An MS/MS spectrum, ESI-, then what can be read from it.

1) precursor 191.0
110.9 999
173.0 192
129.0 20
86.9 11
Best ion formula, uncertain: C6H7O7-.

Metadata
Mass spectrometer: LTQ-FT
